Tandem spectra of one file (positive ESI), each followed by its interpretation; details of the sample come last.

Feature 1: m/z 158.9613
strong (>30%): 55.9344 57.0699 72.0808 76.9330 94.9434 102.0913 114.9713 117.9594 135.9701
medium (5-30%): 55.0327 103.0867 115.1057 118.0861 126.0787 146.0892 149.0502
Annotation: Likely inorganic or metal-containing ion. Retention 1176 s. Energy setting: 25.

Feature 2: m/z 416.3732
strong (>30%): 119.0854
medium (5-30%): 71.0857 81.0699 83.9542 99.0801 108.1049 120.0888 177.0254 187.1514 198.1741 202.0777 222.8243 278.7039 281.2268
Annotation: Tentative composition C24H50NO4+. A better scan would help confirm this. Retention 1178 s. Energy setting: 25.
Assigned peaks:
- 71.0857 C5H11+
- 81.0699 C6H9+
- 99.0801 C6H11O+
- 119.0854 C9H11+
Structure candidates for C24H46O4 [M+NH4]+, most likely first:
- Dilauroyl peroxide, CCCCCCCCCCCC(=O)OOC(=O)CCCCCCCCCCC (0.20)
- 4-icosoxy-4-oxobutanoic acid, CCCCCCCCCCCCCCCCCCCCOC(=O)CCC(=O)O (0.09)
- something else (0.71)

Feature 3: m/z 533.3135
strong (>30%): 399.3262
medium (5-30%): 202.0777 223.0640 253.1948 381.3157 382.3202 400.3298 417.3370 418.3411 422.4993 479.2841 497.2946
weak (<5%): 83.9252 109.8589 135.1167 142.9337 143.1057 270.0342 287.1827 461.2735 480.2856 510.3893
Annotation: The ion is C27H49O8S+. Retention 1185 s. Energy setting: 25.

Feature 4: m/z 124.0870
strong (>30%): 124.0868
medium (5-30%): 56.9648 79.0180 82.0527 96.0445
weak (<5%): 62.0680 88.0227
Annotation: Tentative composition C6H10N3+. A better scan would help confirm this. Retention 1185 s. Energy setting: 25.

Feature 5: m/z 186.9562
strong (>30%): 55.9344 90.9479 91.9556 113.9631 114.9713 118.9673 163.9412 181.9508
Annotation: Likely inorganic or metal-containing ion. Retention 1186 s. Energy setting: 25.

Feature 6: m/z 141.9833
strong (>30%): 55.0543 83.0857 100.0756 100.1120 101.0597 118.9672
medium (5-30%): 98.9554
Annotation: No annotation. Retention 1193 s. Energy setting: 25.

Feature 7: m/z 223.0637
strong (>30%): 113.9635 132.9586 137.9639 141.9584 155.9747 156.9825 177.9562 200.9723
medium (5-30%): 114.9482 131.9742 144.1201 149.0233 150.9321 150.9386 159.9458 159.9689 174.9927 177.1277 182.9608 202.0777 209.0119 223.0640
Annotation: Likely inorganic or metal-containing ion. Retention 1193 s. Energy setting: 25.

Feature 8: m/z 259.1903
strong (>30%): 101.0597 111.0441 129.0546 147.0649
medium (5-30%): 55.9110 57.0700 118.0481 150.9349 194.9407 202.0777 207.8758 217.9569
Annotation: [M+H]+ of C14H26O4; probably Mono(2-ethylhexyl) adipate, CCCCC(CC)COC(=O)CCCCC(=O)O or a near isomer. Class: Fatty Acyls. Retention 1194 s. Energy setting: 25.
Assigned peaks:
- 57.0700 C4H9+
- 101.0597 C5H9O2+
- 111.0441 C6H7O2+
- 129.0546 C6H9O3+
- 147.0649 C6H11O4+
Structure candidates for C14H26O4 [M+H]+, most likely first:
- Mono(2-ethylhexyl) adipate, CCCCC(CC)COC(=O)CCCCC(=O)O (0.19)
- Diisobutyl adipate, CC(C)COC(=O)CCCCC(=O)OCC(C)C (0.04)
- something else (0.77)

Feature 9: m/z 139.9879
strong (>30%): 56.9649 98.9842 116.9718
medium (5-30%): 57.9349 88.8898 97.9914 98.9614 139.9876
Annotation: Likely inorganic or metal-containing ion. Retention 1195 s. Energy setting: 25.

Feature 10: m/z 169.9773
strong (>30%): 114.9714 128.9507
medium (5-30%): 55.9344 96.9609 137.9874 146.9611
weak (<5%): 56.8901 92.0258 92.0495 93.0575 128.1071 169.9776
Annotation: Likely inorganic or metal-containing ion. Retention 1195 s. Energy setting: 25.

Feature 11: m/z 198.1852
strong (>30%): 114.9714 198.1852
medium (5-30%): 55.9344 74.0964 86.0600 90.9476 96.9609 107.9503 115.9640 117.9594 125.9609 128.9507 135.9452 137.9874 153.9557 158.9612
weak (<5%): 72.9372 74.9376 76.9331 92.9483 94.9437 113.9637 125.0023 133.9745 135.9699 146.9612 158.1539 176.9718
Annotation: Tentative composition C12H24NO+. A better scan would help confirm this. Some main peaks are unassigned, so the spectrum may be mixed. Retention 1204 s. Energy setting: 25.

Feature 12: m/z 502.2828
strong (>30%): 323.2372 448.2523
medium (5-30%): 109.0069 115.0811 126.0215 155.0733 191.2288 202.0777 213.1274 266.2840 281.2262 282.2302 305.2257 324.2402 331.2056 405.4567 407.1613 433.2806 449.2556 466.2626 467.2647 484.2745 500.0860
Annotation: [M+H]+ of C25H43NO7S; a weak lead is CC(CC(=O)NCCS(=O)(=O)O)C1CCC2C3C(O)CC4CC(O)CCC4(C)C3CC(O)C12C or something close to it. Class: Steroids and steroid derivatives. Retention 1208 s. Energy setting: 25.
Assigned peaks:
- 126.0215 C2H8NO3S+
- 213.1274 C15H17O+
- 266.2840 C18H36N+
- 305.2257 C23H29+
- 323.2372 C23H31O+
- 433.2806 C25H39NO5+•
- 448.2523 C25H38NO4S+
- 466.2626 C25H40NO5S+
Structure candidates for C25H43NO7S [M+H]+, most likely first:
- CC(CC(=O)NCCS(=O)(=O)O)C1CCC2C3C(O)CC4CC(O)CCC4(C)C3CC(O)C12C (0.18)
- something else (0.82)

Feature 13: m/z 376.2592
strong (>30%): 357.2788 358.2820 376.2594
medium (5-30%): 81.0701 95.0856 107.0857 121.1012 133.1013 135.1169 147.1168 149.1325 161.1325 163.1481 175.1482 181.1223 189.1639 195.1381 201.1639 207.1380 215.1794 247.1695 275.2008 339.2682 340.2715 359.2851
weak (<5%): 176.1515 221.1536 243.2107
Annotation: Tentative composition C21H34N3O3+. This spectrum alone may not be enough to confirm it. Some main peaks are unassigned, so the spectrum may be mixed. The spectrum may be mixed. Retention 1210 s. Energy setting: 25.

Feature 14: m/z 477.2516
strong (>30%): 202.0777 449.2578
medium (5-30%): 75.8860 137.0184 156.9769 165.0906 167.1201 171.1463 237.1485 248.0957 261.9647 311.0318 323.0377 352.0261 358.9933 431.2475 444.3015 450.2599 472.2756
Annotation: Candidate ion formulas, none certain: C23H43O6P2+ 0.18. Neutral losses: CO to 449.2578. Retention 1210 s. Energy setting: 25.

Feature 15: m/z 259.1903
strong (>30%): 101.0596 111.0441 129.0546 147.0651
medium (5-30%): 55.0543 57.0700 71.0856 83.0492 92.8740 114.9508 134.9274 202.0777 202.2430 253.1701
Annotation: [M+H]+ of C14H26O4; probably Mono(2-ethylhexyl) adipate, CCCCC(CC)COC(=O)CCCCC(=O)O or a near isomer. Class: Fatty Acyls. Retention 1215 s. Energy setting: 25.
Assigned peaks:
- 55.0543 C4H7+
- 57.0700 C4H9+
- 71.0856 C5H11+
- 83.0492 C5H7O+
- 101.0596 C5H9O2+
- 111.0441 C6H7O2+
- 129.0546 C6H9O3+
- 147.0651 C6H11O4+
Structure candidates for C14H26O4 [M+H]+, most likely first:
- Mono(2-ethylhexyl) adipate, CCCCC(CC)COC(=O)CCCCC(=O)O (0.20)
- Diisobutyl adipate, CC(C)COC(=O)CCCCC(=O)OCC(C)C (0.04)
- something else (0.76)

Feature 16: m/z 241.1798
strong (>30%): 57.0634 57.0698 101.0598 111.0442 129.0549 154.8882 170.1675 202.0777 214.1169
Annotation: The ion is C14H25O3+. Retention 1216 s. Energy setting: 25.
Assigned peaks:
- 57.0698 C4H9+
- 101.0598 C5H9O2+
- 111.0442 C6H7O2+
- 129.0549 C6H9O3+
Structure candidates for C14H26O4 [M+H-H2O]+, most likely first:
- dibutyladipate, CCCCOC(=O)CCCCC(=O)OCCCC (0.30)
- something else (0.70)

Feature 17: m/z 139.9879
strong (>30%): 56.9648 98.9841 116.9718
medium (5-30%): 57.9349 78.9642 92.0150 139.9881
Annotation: Likely inorganic or metal-containing ion. Retention 1217 s. Energy setting: 25.

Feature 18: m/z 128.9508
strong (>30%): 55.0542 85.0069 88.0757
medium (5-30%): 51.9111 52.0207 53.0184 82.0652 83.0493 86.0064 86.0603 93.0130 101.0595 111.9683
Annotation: Unassigned. The spectrum may be mixed. Retention 1218 s. Energy setting: 25.

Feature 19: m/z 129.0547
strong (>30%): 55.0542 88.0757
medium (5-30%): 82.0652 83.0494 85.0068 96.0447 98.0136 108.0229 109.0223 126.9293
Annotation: The ion is C6H9O3+. A better scan would help confirm this. Some main peaks are unassigned, so the spectrum may be mixed. The spectrum may be mixed. Retention 1218 s. Energy setting: 25.

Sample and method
Organism: Homo sapiens
Instrument: Thermo Fisher Scientific Orbitrap Fusion
Study design: The study asks whether maternal vitamin D status relates to neuroactive metabolites in breast milk and in the stool of breastfed infants. Three mother-infant dyads with sufficient and three with deficient maternal serum vitamin D were compared by untargeted LC-MS/MS of milk and stool.
Material: infant stool
Extract: methanol
Clinical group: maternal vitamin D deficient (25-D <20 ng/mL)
This injection: chromatography: Reversed phase; Phenomenex Luna C18 (100 mm x 1 mm, 3-micron, 100 angstrom Pore); sample source: Infant Stool MS Ionization
Data set: Maternal Vitamin D Status Influences Neuroactive Metabolites in Breast Milk and Shapes the Infant Gut Metabolome
